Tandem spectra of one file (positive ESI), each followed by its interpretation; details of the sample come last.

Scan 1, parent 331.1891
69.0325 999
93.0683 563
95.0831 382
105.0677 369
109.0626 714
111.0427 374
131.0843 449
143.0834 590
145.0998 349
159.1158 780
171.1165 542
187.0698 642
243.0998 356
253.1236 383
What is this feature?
The ion is C20H27O4+. Some main peaks are unassigned, so the spectrum may be mixed. Elutes at 10.6 min.

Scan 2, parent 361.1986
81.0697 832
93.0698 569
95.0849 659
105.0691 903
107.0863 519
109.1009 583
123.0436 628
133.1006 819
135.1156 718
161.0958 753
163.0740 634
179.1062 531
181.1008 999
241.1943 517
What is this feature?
Best ion formula, uncertain: C21H29O5+. Elutes at 10.6 min.
Fragment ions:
241.1943 = C18H25+
181.1008 = C14H13+
179.1062 = C11H15O2+
161.0958 = C11H13O+
133.1006 = C10H13+
123.0436 = C7H7O2+
109.1009 = C8H13+
107.0863 = C8H11+
105.0691 = C8H9+
95.0849 = C7H11+
93.0698 = C7H9+
81.0697 = C6H9+

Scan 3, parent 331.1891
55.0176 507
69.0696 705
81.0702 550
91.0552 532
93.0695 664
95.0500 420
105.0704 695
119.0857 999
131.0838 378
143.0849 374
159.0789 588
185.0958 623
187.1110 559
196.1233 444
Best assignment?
Likely formula C20H26O4 ([M+H]+, ion C20H27O4+). Elutes at 10.6 min.
Fragment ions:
187.1110 = C13H15O+
185.0958 = C13H13O+
143.0849 = C11H11+
119.0857 = C9H11+
105.0704 = C8H9+
95.0500 = C6H7O+
93.0695 = C7H9+
91.0552 = C7H7+
81.0702 = C6H9+
69.0696 = C5H9+
55.0176 = C3H3O+

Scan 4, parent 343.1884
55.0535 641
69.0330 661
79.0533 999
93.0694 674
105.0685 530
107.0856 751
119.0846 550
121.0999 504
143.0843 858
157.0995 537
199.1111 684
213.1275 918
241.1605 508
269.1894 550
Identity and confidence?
Best ion formula, uncertain: C21H27O4+. Elutes at 10.6 min.
Fragment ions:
269.1894 = C19H25O+
213.1275 = C15H17O+
199.1111 = C14H15O+
119.0846 = C9H11+
107.0856 = C8H11+
93.0694 = C7H9+
79.0533 = C6H7+
69.0330 = C4H5O+
55.0535 = C4H7+

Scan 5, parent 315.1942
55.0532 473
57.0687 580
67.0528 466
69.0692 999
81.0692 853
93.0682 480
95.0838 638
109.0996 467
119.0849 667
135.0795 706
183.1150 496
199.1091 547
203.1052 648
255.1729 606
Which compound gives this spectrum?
The ion is C20H27O3+. Elutes at 10.6 min.

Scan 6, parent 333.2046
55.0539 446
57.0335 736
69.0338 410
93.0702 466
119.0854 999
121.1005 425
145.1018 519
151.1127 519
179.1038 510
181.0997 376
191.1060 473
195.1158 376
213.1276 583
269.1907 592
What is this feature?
Likely formula C20H28O4 ([M+H]+, ion C20H29O4+). Elutes at 10.6 min.
Fragment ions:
269.1907 = C19H25O+
213.1276 = C15H17O+
191.1060 = C12H15O2+
151.1127 = C10H15O+
145.1018 = C11H13+
119.0854 = C9H11+
93.0702 = C7H9+
69.0338 = C4H5O+
57.0335 = C3H5O+
55.0539 = C4H7+

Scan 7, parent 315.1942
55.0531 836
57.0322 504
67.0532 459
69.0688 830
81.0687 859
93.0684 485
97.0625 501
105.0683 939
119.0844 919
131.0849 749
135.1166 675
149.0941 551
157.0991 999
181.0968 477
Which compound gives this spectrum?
The ion is C20H27O3+. Some main peaks are unassigned, so the spectrum may be mixed. Elutes at 10.7 min.

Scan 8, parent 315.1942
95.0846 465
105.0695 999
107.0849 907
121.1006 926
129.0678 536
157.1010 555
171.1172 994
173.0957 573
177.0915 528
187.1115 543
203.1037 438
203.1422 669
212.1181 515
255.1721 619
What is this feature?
The ion is C20H27O3+. Elutes at 10.6 min.

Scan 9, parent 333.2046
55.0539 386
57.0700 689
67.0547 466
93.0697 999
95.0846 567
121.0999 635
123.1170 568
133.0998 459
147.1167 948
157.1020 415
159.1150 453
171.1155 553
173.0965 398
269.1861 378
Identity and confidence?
Likely formula C20H28O4 ([M+H]+, ion C20H29O4+). Elutes at 10.7 min.
Fragment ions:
173.0965 = C12H13O+
157.1020 = C12H13+
147.1167 = C11H15+
123.1170 = C9H15+
95.0846 = C7H11+
93.0697 = C7H9+
67.0547 = C5H7+
57.0700 = C4H9+
55.0539 = C4H7+

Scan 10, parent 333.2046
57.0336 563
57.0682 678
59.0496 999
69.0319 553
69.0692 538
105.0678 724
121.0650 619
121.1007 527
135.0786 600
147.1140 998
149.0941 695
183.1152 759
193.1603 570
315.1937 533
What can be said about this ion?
The ion is C20H29O4+. Some main peaks are unassigned, so the spectrum may be mixed. Elutes at 10.6 min.

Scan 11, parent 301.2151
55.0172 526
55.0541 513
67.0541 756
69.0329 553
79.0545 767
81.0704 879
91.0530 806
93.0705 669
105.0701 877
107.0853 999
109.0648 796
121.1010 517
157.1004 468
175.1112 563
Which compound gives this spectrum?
Likely formula C20H28O2 ([M+H]+, ion C20H29O2+). Elutes at 10.6 min.
Fragment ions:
175.1112 = C12H15O+
157.1004 = C12H13+
109.0648 = C7H9O+
107.0853 = C8H11+
105.0701 = C8H9+
93.0705 = C7H9+
81.0704 = C6H9+
79.0545 = C6H7+
69.0329 = C4H5O+
67.0541 = C5H7+
55.0541 = C4H7+
55.0172 = C3H3O+
Possible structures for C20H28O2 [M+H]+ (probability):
Norgesterone, C=CC1(O)CCC2C3CCC4=C(CCC(=O)C4)C3CCC21C (0.12)
CC1=CC(=O)CC(C)=CCC(=O)C(C)=CC2C(CC1)C2(C)C (0.05)
CC12CCC3C4CCC(=O)C=C4CCC3C1CCC21CCO1 (0.05)
CC1(C)C2CC3=C(CCC4(O3)C(=O)CC3CC4C3(C)C)C1C2 (0.05)
none of these (0.73)

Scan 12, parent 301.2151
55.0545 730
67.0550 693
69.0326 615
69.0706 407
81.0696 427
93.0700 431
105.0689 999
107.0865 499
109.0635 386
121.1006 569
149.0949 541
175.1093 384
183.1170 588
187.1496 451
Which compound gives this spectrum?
The ion is C20H29O2+. Elutes at 10.6 min.

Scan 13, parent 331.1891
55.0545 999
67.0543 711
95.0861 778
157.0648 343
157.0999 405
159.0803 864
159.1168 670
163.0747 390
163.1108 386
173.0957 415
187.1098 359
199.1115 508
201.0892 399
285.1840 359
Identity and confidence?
Likely formula C20H26O4 ([M+H]+, ion C20H27O4+). Elutes at 10.6 min.
Fragment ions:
285.1840 = C19H25O2+
199.1115 = C14H15O+
173.0957 = C12H13O+
163.0747 = C10H11O2+
159.1168 = C12H15+
159.0803 = C11H11O+
157.0648 = C11H9O+
95.0861 = C7H11+
67.0543 = C5H7+
55.0545 = C4H7+

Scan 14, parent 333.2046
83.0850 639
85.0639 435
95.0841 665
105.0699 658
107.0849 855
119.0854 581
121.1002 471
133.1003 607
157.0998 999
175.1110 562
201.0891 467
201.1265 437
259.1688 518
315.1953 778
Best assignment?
Likely formula C20H28O4 ([M+H]+, ion C20H29O4+). Elutes at 10.6 min.
Fragment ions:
315.1953 = C20H27O3+
259.1688 = C17H23O2+
175.1110 = C12H15O+
133.1003 = C10H13+
119.0854 = C9H11+
107.0849 = C8H11+
105.0699 = C8H9+
85.0639 = C5H9O+
83.0850 = C6H11+

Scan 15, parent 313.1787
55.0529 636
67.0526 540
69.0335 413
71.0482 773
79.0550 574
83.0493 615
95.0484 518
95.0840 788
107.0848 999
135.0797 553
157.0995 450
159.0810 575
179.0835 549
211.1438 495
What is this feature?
The ion is C20H25O3+. Elutes at 10.5 min.

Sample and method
Species: Sandwithia guyanensis
Mass spectrometer: 6520 Quadrupole Time-of-Flight LC/MS
Preparation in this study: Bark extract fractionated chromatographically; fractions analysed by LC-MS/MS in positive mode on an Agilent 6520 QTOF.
Material: bark
Fraction: F6
Title: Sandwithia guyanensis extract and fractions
Keywords: Sandwithia, Euphorbiaceae
